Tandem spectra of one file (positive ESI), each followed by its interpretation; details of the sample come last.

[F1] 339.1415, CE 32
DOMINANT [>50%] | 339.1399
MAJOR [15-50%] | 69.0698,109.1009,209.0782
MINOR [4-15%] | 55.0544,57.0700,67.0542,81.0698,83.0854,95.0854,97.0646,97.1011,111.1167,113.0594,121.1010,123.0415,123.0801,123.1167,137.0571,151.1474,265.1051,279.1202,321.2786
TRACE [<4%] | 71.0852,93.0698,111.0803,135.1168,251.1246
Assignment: C15H24NaO7+; most likely C15H24O7 as [M+Na]+. No structure assigned. (p = 0.78). Retention time: 370 s.
Peak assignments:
  m/z 55.0544 C4H7+
  m/z 57.0700 C4H9+
  m/z 67.0542 C5H7+
  m/z 69.0698 C5H9+
  m/z 71.0852 C5H11+
  m/z 81.0698 C6H9+
  m/z 83.0854 C6H11+
  m/z 93.0698 C7H9+
  m/z 95.0854 C7H11+
  m/z 97.0646 C6H9O+
  m/z 97.1011 C7H13+
  m/z 109.1009 C8H13+
  m/z 111.0803 C7H11O+
  m/z 111.1167 C8H15+
  m/z 113.0594 C6H9O2+
  m/z 123.0415 C5H8NaO2+
  m/z 135.1168 C10H15+
  m/z 137.0571 C6H10NaO2+
  m/z 151.1474 C11H19+
  m/z 209.0782 C9H14NaO4+
  m/z 251.1246 C12H20NaO4+
  m/z 279.1202 C13H20NaO5+
  m/z 339.1399 precursor

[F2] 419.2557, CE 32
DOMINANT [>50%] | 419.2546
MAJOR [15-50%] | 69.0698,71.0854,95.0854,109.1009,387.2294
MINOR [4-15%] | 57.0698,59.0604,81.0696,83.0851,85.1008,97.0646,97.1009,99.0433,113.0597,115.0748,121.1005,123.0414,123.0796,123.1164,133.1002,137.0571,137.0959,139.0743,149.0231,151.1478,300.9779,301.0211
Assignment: Likely the lipid MG 20:3 (C23H40O4, [M+K]+). Another ion of the same compound would help confirm this. (p = 0.74). Retention time: 369 s.
Peak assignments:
  m/z 57.0698 C4H9+
  m/z 69.0698 C5H9+
  m/z 71.0854 C5H11+
  m/z 81.0696 C6H9+
  m/z 83.0851 C6H11+
  m/z 85.1008 C6H13+
  m/z 95.0854 C7H11+
  m/z 97.0646 C6H9O+
  m/z 97.1009 C7H13+
  m/z 99.0433 C5H7O2+
  m/z 109.1009 C8H13+
  m/z 113.0597 C6H9O2+
  m/z 115.0748 C6H11O2+
  m/z 133.1002 C10H13+
  m/z 137.0959 C9H13O+
  m/z 139.0743 C8H11O2+
  m/z 151.1478 C11H19+
  m/z 387.2294 C22H36KO3+
  m/z 419.2546 precursor

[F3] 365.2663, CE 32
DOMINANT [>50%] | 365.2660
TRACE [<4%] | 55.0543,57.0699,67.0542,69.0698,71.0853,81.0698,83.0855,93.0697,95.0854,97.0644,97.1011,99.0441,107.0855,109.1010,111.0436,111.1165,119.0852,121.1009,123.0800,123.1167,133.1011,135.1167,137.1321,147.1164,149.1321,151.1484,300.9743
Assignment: Ion formula probably C20H38NaO4+. (p = 0.59). Retention time: 369 s.
Peak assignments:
  m/z 55.0543 C4H7+
  m/z 57.0699 C4H9+
  m/z 67.0542 C5H7+
  m/z 69.0698 C5H9+
  m/z 71.0853 C5H11+
  m/z 81.0698 C6H9+
  m/z 83.0855 C6H11+
  m/z 93.0697 C7H9+
  m/z 95.0854 C7H11+
  m/z 97.0644 C6H9O+
  m/z 97.1011 C7H13+
  m/z 99.0441 C5H7O2+
  m/z 107.0855 C8H11+
  m/z 109.1010 C8H13+
  m/z 111.0436 C6H7O2+
  m/z 111.1165 C8H15+
  m/z 119.0852 C9H11+
  m/z 133.1011 C10H13+
  m/z 135.1167 C10H15+
  m/z 137.1321 C10H17+
  m/z 147.1164 C11H15+
  m/z 149.1321 C11H17+
  m/z 151.1484 C11H19+
  m/z 365.2660 precursor

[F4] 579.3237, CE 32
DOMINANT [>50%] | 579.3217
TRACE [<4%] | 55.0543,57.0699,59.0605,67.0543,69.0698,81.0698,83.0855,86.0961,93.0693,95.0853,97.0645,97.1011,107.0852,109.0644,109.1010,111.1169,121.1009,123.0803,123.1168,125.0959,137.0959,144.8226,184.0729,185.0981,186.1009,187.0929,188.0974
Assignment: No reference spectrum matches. No confident formula. By mass alone: 111.1169 C8H15+, 109.1010 C8H13+, 107.0852 C8H11+, 97.1011 C7H13+, 95.0853 C7H11+, 93.0693 C7H9+, 86.0961 C5H12N+, 83.0855 C6H11+, 81.0698 C6H9+, 69.0698 C5H9+, 67.0543 C5H7+, 59.0605 C2H7N2+, 57.0699 C4H9+, 55.0543 C4H7+. Retention time: 374 s.

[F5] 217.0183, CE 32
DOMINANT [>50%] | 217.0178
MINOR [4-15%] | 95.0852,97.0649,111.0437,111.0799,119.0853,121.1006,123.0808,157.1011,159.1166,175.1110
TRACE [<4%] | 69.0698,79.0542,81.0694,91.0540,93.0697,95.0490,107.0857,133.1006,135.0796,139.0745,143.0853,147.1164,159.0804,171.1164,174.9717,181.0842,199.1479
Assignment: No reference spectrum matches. No confident formula. Precursor loses C3H6 to 174.9717. By mass alone: 93.0697 C7H9+, 91.0540 C7H7+, 79.0542 C6H7+. Commonly read as 91.0540 (benzyl or tropylium), though other structures fit. Retention time: 373 s.

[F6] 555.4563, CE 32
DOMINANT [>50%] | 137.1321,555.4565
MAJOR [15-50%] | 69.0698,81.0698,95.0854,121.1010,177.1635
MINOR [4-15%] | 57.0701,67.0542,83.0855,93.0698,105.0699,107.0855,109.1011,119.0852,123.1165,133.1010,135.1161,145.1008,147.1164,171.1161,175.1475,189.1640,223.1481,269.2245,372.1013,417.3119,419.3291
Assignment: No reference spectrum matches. Tentative formulas, best first: C40H59O+ (score 0.67, explains 97%). Under C40H59O+: peaks explained: 419.3291 C30H43O+, 417.3119 C30H41O+, 269.2245 C20H29+, 223.1481 C17H19+, 189.1640 C14H21+, 177.1635 C13H21+, 175.1475 C13H19+, 171.1161 C13H15+, 147.1164 C11H15+, 145.1008 C11H13+, 137.1321 C10H17+, 135.1161 C10H15+, 133.1010 C10H13+, 119.0852 C9H11+, 109.1011 C8H13+, 107.0855 C8H11+, 105.0699 C8H9+, 95.0854 C7H11+, 93.0698 C7H9+, 83.0855 C6H11+, 81.0698 C6H9+, 69.0698 C5H9+, 67.0542 C5H7+, 57.0701 C4H9+. Retention time: 368 s.

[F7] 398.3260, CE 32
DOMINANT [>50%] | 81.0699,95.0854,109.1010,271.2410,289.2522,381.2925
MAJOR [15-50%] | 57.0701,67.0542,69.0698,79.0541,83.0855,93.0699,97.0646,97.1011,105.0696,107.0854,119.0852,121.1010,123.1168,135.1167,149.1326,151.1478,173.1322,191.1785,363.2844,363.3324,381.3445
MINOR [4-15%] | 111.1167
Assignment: Likely the lipid MG 20:3 (C23H40O4, [M+NH4]+). (p = 0.78). Retention time: 366 s.
Peak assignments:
  m/z 57.0701 C4H9+
  m/z 67.0542 C5H7+
  m/z 69.0698 C5H9+
  m/z 79.0541 C6H7+
  m/z 81.0699 C6H9+
  m/z 83.0855 C6H11+
  m/z 93.0699 C7H9+
  m/z 95.0854 C7H11+
  m/z 97.0646 C6H9O+
  m/z 97.1011 C7H13+
  m/z 105.0696 C8H9+
  m/z 107.0854 C8H11+
  m/z 109.1010 C8H13+
  m/z 111.1167 C8H15+
  m/z 119.0852 C9H11+
  m/z 135.1167 C10H15+
  m/z 149.1326 C11H17+
  m/z 151.1478 C11H19+
  m/z 173.1322 C13H17+
  m/z 191.1785 C14H23+
  m/z 271.2410 C20H31+
  m/z 289.2522 C20H33O+

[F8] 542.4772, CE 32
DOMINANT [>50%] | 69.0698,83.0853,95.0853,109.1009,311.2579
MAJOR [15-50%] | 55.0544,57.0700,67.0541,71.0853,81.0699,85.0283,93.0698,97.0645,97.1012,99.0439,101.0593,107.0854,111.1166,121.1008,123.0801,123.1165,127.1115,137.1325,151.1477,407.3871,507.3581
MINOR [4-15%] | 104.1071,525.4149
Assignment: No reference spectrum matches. Tentative formulas, best first: C32H64NO5+ (score 0.80, explains 96%). Under C32H64NO5+: main product ions: 407.3871 C27H51O2+, 311.2579 C19H35O3+, 151.1477 C11H19+, 137.1325 C10H17+, 127.1115 C8H15O+, 111.1166 C8H15+, 109.1009 C8H13+, 107.0854 C8H11+, 101.0593 C5H9O2+, 99.0439 C5H7O2+, 97.1012 C7H13+, 97.0645 C6H9O+, 95.0853 C7H11+, 93.0698 C7H9+, 85.0283 C4H5O2+, 83.0853 C6H11+, 81.0699 C6H9+, 71.0853 C5H11+, 69.0698 C5H9+, 67.0541 C5H7+, 57.0700 C4H9+, 55.0544 C4H7+. Retention time: 370 s.

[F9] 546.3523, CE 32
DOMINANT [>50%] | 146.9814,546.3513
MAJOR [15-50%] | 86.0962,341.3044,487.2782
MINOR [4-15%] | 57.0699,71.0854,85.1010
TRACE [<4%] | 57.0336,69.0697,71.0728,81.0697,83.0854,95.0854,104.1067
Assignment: C26H54NNaO7P+; most likely C26H54NO7P as [M+Na]+. No structure assigned. (p = 1.00). Retention time: 364 s.
Peak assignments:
  m/z 57.0336 C3H5O+
  m/z 57.0699 C4H9+
  m/z 71.0854 C5H11+
  m/z 81.0697 C6H9+
  m/z 85.1010 C6H13+
  m/z 86.0962 C5H12N+
  m/z 95.0854 C7H11+
  m/z 104.1067 C5H14NO+
  m/z 146.9814 C2H5NaO4P+
  m/z 341.3044 C21H41O3+
  m/z 487.2782 C23H45NaO7P+
  m/z 546.3513 precursor

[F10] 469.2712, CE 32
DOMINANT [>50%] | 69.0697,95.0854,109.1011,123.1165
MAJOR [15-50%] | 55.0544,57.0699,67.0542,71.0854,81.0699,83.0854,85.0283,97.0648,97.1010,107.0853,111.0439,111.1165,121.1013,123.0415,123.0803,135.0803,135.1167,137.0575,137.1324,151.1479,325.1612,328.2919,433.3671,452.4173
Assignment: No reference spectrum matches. No confident formula. By mass alone: 151.1479 C11H19+, 137.1324 C10H17+, 135.1167 C10H15+, 111.1165 C8H15+, 109.1011 C8H13+, 107.0853 C8H11+, 97.1010 C7H13+, 95.0854 C7H11+, 85.0283 C4H5O2+, 83.0854 C6H11+, 81.0699 C6H9+, 71.0854 C5H11+, 69.0697 C5H9+, 67.0542 C5H7+, 57.0699 C4H9+, 55.0544 C4H7+. The spectrum may be mixed. Retention time: 371 s.

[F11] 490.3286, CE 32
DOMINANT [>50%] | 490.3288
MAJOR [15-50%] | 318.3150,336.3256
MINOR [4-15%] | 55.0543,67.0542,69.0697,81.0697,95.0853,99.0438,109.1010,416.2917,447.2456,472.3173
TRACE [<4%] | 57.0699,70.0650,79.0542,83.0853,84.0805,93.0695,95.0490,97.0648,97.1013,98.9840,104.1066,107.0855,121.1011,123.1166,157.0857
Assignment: Likely the lipid LPE O-20:3 (C25H48NO6P, [M+H]+). (p = 0.81). Retention time: 367 s.
Peak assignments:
  m/z 55.0543 C4H7+
  m/z 57.0699 C4H9+
  m/z 67.0542 C5H7+
  m/z 69.0697 C5H9+
  m/z 70.0650 C4H8N+
  m/z 79.0542 C6H7+
  m/z 81.0697 C6H9+
  m/z 83.0853 C6H11+
  m/z 84.0805 C5H10N+
  m/z 93.0695 C7H9+
  m/z 95.0490 C6H7O+
  m/z 95.0853 C7H11+
  m/z 97.0648 C6H9O+
  m/z 97.1013 C7H13+
  m/z 98.9840 H4O4P+
  m/z 99.0438 C5H7O2+
  m/z 104.1066 C5H14NO+
  m/z 107.0855 C8H11+
  m/z 109.1010 C8H13+
  m/z 157.0857 C8H13O3+
  m/z 318.3150 C22H40N+
  m/z 336.3256 C22H42NO+
  m/z 416.2917 C22H43NO4P+
  m/z 472.3173 C25H47NO5P+
  m/z 490.3288 precursor

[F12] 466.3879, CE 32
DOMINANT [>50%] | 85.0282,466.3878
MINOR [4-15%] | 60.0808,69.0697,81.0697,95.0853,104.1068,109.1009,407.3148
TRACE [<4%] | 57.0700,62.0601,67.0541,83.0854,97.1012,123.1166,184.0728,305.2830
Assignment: A weak lead: CAR 21:2, C28H52NO4, [M]+. (p = 0.63). Retention time: 368 s.
Peak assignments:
  m/z 60.0808 C3H10N+
  m/z 69.0697 C5H9+
  m/z 81.0697 C6H9+
  m/z 83.0854 C6H11+
  m/z 85.0282 C4H5O2+
  m/z 95.0853 C7H11+
  m/z 104.1068 C5H14NO+
  m/z 109.1009 C8H13+
  m/z 305.2830 C21H37O+
  m/z 407.3148 C25H43O4+
  m/z 466.3878 precursor

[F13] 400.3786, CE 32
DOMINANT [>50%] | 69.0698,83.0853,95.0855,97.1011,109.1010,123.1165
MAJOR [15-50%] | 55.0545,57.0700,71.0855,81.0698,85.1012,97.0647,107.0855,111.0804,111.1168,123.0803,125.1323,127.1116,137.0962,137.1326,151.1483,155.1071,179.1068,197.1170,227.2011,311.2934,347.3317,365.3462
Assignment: Ion formula probably C24H50NO3+. (p = 0.70). Retention time: 374 s.
Peak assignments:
  m/z 55.0545 C4H7+
  m/z 57.0700 C4H9+
  m/z 69.0698 C5H9+
  m/z 71.0855 C5H11+
  m/z 81.0698 C6H9+
  m/z 83.0853 C6H11+
  m/z 85.1012 C6H13+
  m/z 95.0855 C7H11+
  m/z 97.0647 C6H9O+
  m/z 97.1011 C7H13+
  m/z 107.0855 C8H11+
  m/z 109.1010 C8H13+
  m/z 111.0804 C7H11O+
  m/z 111.1168 C8H15+
  m/z 125.1323 C9H17+
  m/z 127.1116 C8H15O+
  m/z 137.0962 C9H13O+
  m/z 137.1326 C10H17+
  m/z 151.1483 C11H19+
  m/z 155.1071 C9H15O2+
  m/z 227.2011 C14H27O2+
  m/z 311.2934 C20H39O2+
  m/z 347.3317 C24H43O+

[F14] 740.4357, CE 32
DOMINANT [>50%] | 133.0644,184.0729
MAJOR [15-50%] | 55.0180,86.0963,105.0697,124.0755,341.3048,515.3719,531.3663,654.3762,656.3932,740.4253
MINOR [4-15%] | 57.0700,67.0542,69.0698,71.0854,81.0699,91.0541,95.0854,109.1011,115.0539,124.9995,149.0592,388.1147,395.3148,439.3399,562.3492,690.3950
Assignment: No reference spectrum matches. No confident formula. By mass alone: 115.0539 C9H7+, 109.1011 C8H13+, 105.0697 C8H9+, 95.0854 C7H11+, 91.0541 C7H7+, 86.0963 C5H12N+, 81.0699 C6H9+, 71.0854 C5H11+, 69.0698 C5H9+, 67.0542 C5H7+, 57.0700 C4H9+, 55.0180 C3H3O+. Retention time: 366 s.

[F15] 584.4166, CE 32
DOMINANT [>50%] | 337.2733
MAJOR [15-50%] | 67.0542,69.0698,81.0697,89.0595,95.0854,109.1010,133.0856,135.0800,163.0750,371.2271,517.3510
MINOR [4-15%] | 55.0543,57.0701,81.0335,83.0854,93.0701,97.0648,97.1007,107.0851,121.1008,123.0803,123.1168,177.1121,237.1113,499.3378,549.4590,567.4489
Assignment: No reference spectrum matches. No confident formula. By mass alone: 109.1010 C8H13+, 107.0851 C8H11+, 97.1007 C7H13+, 95.0854 C7H11+, 93.0701 C7H9+, 89.0595 C4H9O2+, 83.0854 C6H11+, 81.0697 C6H9+, 69.0698 C5H9+, 67.0542 C5H7+, 57.0701 C4H9+, 55.0543 C4H7+. Commonly read as 89.0595 (polyethylene glycol unit), though other structures fit. Retention time: 362 s.

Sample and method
Organism: Mus musculus
Acquired on: Thermo Q Exactive HF hybrid Orbitrap
Material: liver
Medium: standard chow diet
Title: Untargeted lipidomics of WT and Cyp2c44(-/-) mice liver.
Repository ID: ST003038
